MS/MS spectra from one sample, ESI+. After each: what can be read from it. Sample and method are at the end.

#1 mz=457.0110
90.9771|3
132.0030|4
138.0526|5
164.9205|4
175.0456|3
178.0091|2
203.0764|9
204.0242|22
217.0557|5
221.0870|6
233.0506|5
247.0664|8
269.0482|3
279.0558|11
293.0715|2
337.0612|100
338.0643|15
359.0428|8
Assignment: Ranked ion formulas (unconfirmed): C15H13N4O9S2+ (score 0.53, explains 93%). If right, neutral C15H12N4O9S2, [M+H]+. If C15H13N4O9S2+: fragments: 337.0612 C13H13N4O5S+, 279.0558 C11H11N4O3S+, 247.0664 C11H11N4OS+, 233.0506 C10H9N4OS+, 204.0242 C9H6N3OS+. tR 2.7 min.

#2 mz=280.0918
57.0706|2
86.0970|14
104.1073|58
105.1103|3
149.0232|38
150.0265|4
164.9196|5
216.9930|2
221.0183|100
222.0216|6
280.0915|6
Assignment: [M+Na]+ of C8H20NO6P: Glycero-3-phosphocholine, C[N+](C)(C)CCOP(=O)([O-])OCC(O)CO. tR 2.7 min.

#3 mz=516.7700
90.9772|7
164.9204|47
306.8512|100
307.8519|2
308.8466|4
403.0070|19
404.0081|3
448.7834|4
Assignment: Likely inorganic or metal-containing ion. (p = 0.65). tR 2.7 min.

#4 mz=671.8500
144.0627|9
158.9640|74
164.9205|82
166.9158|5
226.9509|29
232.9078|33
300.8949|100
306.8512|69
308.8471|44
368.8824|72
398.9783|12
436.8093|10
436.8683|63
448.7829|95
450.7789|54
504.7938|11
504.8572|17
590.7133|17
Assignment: Likely inorganic or metal-containing ion. (p = 0.65). tR 2.7 min.

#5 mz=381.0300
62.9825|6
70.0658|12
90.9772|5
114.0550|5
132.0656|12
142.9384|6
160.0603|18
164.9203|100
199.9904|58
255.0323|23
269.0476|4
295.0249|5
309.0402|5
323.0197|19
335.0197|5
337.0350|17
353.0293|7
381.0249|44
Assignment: Small ions: 132.0656 C5H10NO3+, 114.0550 C5H8NO2+, 70.0658 C4H8N+. tR 2.7 min.

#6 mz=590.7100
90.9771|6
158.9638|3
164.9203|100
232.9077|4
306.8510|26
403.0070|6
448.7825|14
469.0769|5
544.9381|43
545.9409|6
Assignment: Likely inorganic or metal-containing ion. (p = 0.65). tR 2.7 min.

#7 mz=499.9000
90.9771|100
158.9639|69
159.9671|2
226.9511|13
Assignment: Likely inorganic or metal-containing ion. (p = 0.80). tR 2.6 min.

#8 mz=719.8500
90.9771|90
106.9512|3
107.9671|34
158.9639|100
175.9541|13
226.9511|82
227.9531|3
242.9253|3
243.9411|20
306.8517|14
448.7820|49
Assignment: Reads as salt cluster ion (C9H9NO21Na11+). (p = 0.83). tR 2.6 min.

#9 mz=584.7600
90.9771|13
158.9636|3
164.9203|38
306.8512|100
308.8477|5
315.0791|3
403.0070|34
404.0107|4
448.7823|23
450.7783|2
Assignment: Likely inorganic or metal-containing ion. (p = 0.65). tR 2.7 min.

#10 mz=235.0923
56.0503|20 (C3H6N+ loss of C5H9NO6)
86.0606|2
88.0398|3
102.0553|100 (C4H8NO2+ (piece *CCNCC(=O)O))
103.0585|5
114.0552|4
118.0864|15 (C5H12NO2+ loss of C3H3NO4)
132.0655|32 (C5H10NO3+ loss of C3H5NO3)
143.0816|4
160.0603|36 (C6H10NO4+ (piece *CCN(CC(=O)O)CC(=O)O))
161.0640|3
189.0868|16 (C7H13N2O4+ loss of CH2O2)
201.0368|3
217.0816|4
233.0628|4
235.0919|7 (C8H15N2O6+ precursor)
Assignment: Likely Ethylenediaminetriacetic acid, O=C(O)CNCCN(CC(=O)O)CC(=O)O (C8H14N2O6, [M+H]+). (p = 0.70). tR 2.8 min.
Structure candidates for C8H14N2O6 [M+H]+, most likely first: Ethylenediaminetriacetic acid, O=C(O)CNCCN(CC(=O)O)CC(=O)O: 0.70 | none of these: 0.30

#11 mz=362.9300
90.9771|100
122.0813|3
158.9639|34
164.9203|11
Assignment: Reads as salt cluster ion (C2H9O10SNa6+). (p = 0.97). tR 2.7 min.

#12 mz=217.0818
56.0503|7 (C3H6N+ loss of C5H7NO5)
58.0659|8 (C3H8N+ loss of C5H5NO5)
70.0658|4 (C4H8N+ loss of C4H5NO5)
102.0553|100 (C4H8NO2+ loss of C4H5NO3)
103.0586|4
114.0552|3
130.0738|2
143.0814|28 (C6H11N2O2+ loss of C2H2O3)
144.0851|2
145.0970|4 (C6H13N2O2+ loss of C2O3)
171.0763|7 (C7H11N2O3+ loss of CH2O2)
189.0869|54 (C7H13N2O4+ loss of CO)
190.0903|5
217.0816|3 (C8H13N2O5+ precursor)
Assignment: Ion C8H13N2O5+, likely [M+H]+ of C8H12N2O5; structure open. Class: Carboxylic acids and derivatives. (p = 0.86). tR 2.8 min.
Structure candidates, most likely first: 2-[4-(carboxymethyl)-3-oxopiperazin-1-yl]acetic acid, O=C(O)CN1CCN(CC(=O)O)C(=O)C1 as [M+H]+: 0.22 | Ethylenediaminetriacetic acid, O=C(O)CNCCN(CC(=O)O)CC(=O)O as [M+H-H2O]+: 0.11 | none of these: 0.67

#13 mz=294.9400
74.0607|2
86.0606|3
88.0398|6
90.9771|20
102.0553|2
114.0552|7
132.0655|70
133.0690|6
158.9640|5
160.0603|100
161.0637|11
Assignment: Small ions: 88.0398 C3H6NO2+. tR 2.7 min.

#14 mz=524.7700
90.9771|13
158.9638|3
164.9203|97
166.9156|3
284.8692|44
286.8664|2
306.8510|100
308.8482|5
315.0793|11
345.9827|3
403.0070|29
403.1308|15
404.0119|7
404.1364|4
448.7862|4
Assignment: Likely inorganic or metal-containing ion. (p = 0.80). tR 2.7 min.

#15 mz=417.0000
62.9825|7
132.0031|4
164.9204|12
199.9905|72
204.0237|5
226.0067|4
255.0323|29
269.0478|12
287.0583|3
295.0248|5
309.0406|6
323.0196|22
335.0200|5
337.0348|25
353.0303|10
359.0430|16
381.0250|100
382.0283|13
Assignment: Losses from the precursor: HCl to 381.0250, HPO3 to 337.0348. Ranked ion formulas (unconfirmed): C19H15BrClN2O2+ (score 0.10, explains 64%). tR 2.8 min.

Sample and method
Source: Theonella swinhoei
Acquired on: Q Exactive
Preparation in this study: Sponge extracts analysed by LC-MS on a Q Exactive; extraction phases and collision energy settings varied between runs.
Dataset: Theonella swinhoei (white chemotype)
